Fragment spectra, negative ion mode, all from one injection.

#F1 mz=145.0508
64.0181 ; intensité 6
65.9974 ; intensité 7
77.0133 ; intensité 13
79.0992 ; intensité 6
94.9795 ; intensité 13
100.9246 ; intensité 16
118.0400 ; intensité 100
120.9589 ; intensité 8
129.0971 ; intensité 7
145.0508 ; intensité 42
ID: Composition C7H5N4-; not identified further. This scan alone may not settle the call. It comes off at 7.6 min. CE 35.

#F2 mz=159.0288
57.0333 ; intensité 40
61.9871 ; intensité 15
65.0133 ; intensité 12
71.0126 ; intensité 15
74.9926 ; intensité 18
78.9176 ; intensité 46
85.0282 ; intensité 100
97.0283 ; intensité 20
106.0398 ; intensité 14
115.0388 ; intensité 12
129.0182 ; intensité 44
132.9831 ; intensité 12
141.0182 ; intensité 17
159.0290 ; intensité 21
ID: Best ion formula, uncertain: C6H7O5-. This scan alone may not settle the call. It comes off at 7.7 min. CE 35.

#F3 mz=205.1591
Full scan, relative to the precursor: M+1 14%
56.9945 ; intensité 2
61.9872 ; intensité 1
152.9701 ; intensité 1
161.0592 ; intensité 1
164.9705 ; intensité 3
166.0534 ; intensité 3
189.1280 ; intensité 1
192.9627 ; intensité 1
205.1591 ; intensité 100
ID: Best ion formula, uncertain: C14H21O-. This scan alone may not settle the call. It comes off at 7.7 min. CE 35.

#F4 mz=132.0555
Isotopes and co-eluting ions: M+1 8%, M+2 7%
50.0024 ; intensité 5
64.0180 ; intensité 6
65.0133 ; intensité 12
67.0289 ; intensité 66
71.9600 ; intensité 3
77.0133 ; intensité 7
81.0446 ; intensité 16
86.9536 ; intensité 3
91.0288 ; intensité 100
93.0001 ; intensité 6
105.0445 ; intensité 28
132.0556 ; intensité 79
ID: Best ion formula, uncertain: C7H6N3-. This spectrum alone may not be enough to confirm it. It comes off at 7.7 min. CE 35.

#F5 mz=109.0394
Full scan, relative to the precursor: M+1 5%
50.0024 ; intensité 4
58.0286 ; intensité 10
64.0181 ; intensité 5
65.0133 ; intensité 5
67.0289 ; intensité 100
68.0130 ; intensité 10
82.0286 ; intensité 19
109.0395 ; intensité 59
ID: Losses from the precursor: HCN to 82.0286, C2H2O to 67.0289. It comes off at 7.7 min. CE 35.

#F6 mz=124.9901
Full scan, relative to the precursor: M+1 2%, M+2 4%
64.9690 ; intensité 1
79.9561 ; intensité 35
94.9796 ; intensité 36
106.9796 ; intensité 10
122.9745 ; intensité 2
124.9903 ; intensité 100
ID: Reads as inorganic or metal-containing ion. It comes off at 7.8 min. CE 35.

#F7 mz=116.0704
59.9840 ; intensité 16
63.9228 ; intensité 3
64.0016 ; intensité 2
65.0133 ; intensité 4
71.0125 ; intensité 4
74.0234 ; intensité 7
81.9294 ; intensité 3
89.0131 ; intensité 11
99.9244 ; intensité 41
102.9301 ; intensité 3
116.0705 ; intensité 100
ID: Losses from the precursor: C3H6 to 74.0234, C2H7N to 71.0125. It comes off at 7.8 min. CE 35.

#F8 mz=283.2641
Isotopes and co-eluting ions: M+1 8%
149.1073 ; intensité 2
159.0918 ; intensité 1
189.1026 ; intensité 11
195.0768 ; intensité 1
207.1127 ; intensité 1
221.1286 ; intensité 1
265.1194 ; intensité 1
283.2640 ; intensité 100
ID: Composition C18H35O2-; not identified further. It comes off at 7.8 min. CE 35.

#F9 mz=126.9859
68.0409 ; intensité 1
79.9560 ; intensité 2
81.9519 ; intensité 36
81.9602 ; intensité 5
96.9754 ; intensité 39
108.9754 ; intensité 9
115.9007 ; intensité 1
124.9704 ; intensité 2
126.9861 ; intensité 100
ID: Reads as inorganic or metal-containing ion. It comes off at 7.8 min. CE 35.

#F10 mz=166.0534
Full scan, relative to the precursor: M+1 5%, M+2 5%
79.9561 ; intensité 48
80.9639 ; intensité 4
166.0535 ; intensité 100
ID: Reads as inorganic or metal-containing ion. This scan alone may not settle the call. It comes off at 7.8 min. CE 35.

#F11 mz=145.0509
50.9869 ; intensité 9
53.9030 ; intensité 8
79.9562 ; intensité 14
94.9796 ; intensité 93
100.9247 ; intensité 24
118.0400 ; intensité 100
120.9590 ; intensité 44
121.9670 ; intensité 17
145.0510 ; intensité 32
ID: Composition C7H5N4-; not identified further. This scan alone may not settle the call. It comes off at 7.8 min. CE 35.

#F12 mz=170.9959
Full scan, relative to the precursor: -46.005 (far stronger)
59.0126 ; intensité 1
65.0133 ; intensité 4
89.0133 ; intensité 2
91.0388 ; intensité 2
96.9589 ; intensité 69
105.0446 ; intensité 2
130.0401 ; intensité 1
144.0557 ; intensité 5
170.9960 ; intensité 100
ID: Best ion formula, uncertain: C3H7O6S-. This spectrum alone may not be enough to confirm it. It comes off at 7.9 min. CE 35.

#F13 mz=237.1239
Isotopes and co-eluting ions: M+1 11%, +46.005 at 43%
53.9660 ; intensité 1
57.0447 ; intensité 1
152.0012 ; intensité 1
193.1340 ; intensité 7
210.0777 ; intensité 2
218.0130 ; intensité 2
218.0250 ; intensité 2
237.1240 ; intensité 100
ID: Best ion formula, uncertain: C12H17N2O3-. This scan alone may not settle the call. It comes off at 7.9 min. CE 35.

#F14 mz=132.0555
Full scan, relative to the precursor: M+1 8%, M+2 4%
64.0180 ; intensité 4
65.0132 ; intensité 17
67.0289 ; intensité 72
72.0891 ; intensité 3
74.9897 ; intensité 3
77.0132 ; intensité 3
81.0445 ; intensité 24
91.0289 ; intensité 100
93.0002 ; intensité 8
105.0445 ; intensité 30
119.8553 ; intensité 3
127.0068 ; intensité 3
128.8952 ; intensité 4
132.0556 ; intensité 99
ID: Best ion formula, uncertain: C7H6N3-. This spectrum alone may not be enough to confirm it. It comes off at 7.9 min. CE 35.

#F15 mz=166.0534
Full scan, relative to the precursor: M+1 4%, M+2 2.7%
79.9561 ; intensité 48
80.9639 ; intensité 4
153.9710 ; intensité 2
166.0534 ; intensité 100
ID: Reads as inorganic or metal-containing ion. This scan alone may not settle the call. It comes off at 8.0 min. CE 35.

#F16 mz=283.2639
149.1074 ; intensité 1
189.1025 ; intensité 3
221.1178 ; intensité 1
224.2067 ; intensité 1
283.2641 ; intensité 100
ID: Composition C18H35O2-; not identified further. This scan alone may not settle the call. It comes off at 8.0 min. CE 35.

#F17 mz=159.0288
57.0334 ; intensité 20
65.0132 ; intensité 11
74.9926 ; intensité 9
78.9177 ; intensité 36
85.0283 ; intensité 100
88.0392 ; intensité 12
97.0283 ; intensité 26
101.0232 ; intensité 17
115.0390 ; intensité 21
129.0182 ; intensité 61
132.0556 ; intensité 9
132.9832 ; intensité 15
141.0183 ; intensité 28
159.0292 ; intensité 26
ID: Best ion formula, uncertain: C6H7O5-. This scan alone may not settle the call. It comes off at 8.0 min. CE 35.

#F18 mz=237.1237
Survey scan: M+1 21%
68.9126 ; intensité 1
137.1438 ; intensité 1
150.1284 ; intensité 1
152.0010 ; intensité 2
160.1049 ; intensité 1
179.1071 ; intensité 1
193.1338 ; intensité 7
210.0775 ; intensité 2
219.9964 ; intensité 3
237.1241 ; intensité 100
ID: Reads as inorganic or metal-containing ion. This scan alone may not settle the call. It comes off at 8.1 min. CE 35.

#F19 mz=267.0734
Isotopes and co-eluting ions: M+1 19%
135.0302 ; intensité 100 [C4H7O5-]
151.0448 ; intensité 3
267.0736 ; intensité 49 [C10H11N4O5- precursor]
ID: [M-H]- of C10H12N4O5, probably Inosine, O=c1nc[nH]c2c1ncn2C1OC(CO)C(O)C1O. It comes off at 8.1 min. CE 35.
Structure candidates for C10H12N4O5 [M-H]-, most likely first: Inosine, O=c1nc[nH]c2c1ncn2C1OC(CO)C(O)C1O: 0.80; Allopurinol riboside, OCC1OC(n2ncc3c(O)ncnc32)C(O)C1O: 0.05; none of these: 0.15

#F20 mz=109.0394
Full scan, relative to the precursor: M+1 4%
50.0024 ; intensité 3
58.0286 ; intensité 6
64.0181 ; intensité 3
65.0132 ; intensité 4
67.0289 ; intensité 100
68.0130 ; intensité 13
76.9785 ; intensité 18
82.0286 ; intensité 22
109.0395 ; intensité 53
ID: Losses from the precursor: HCN to 82.0286, C2H2O to 67.0289. It comes off at 8.1 min. CE 35.

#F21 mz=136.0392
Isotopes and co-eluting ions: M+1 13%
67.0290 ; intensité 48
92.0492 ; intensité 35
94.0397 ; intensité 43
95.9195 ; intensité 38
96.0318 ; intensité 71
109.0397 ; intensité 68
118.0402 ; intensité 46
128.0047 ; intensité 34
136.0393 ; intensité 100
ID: Best ion formula, uncertain: C7H6NO2-. This scan alone may not settle the call. It comes off at 8.2 min. CE 35.

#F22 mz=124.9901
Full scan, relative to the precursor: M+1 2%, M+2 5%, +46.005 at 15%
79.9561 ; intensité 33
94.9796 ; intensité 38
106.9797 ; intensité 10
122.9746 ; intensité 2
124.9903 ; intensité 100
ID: Reads as inorganic or metal-containing ion. It comes off at 8.2 min. CE 35.

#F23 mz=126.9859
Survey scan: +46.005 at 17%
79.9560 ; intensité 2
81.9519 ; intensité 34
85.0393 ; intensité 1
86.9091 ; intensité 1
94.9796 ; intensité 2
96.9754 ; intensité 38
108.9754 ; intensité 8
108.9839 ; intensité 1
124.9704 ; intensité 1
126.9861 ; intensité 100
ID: Reads as inorganic or metal-containing ion. It comes off at 8.2 min. CE 35.

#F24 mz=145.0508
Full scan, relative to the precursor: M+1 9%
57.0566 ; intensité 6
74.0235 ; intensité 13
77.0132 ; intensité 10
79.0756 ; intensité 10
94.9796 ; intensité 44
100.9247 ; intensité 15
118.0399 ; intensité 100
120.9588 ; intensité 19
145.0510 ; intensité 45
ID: Composition C7H5N4-; not identified further. This scan alone may not settle the call. It comes off at 8.2 min. CE 35.

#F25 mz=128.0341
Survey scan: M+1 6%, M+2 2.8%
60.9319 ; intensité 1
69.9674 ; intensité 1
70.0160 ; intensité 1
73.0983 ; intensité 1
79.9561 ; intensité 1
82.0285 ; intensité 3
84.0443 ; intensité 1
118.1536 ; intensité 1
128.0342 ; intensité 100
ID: Losses from the precursor: CO2 to 84.0443, CH2O2 to 82.0285. It comes off at 8.3 min. CE 35.

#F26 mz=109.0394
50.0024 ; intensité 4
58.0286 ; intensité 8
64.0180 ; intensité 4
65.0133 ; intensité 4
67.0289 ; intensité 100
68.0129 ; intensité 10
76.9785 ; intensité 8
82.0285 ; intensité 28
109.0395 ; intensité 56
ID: Losses from the precursor: HCN to 82.0285, C2H2O to 67.0289. It comes off at 8.3 min. CE 35.

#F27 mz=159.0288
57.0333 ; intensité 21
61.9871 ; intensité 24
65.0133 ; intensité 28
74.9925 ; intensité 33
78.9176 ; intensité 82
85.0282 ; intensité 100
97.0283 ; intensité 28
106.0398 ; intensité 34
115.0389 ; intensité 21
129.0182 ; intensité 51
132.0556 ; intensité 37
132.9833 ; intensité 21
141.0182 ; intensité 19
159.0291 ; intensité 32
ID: Best ion formula, uncertain: C6H7O5-. This scan alone may not settle the call. It comes off at 8.3 min. CE 35.

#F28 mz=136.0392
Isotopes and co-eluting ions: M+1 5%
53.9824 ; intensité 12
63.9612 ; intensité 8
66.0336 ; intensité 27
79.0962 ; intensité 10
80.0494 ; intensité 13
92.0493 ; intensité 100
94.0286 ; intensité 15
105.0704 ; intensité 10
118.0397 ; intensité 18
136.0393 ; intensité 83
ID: Losses from the precursor: C2H2O to 94.0286, CO2 to 92.0493. It comes off at 8.4 min. CE 35.

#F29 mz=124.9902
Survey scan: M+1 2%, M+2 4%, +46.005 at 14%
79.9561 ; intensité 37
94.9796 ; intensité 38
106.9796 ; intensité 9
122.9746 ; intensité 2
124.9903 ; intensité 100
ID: Reads as inorganic or metal-containing ion. It comes off at 8.4 min. CE 35.

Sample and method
Instrument: Q Exactive
Run details: dose: 90 nM; material: marine particulate matter on filter; time: 96 hours; method: HILIC negative mode DDA; latitude and longitude as deposited: 48.15 N, 123.01 W; treatment: 13C7,15N-labelled homarine; setting: Puget Sound seawater, 8 m depth, summer
Dataset: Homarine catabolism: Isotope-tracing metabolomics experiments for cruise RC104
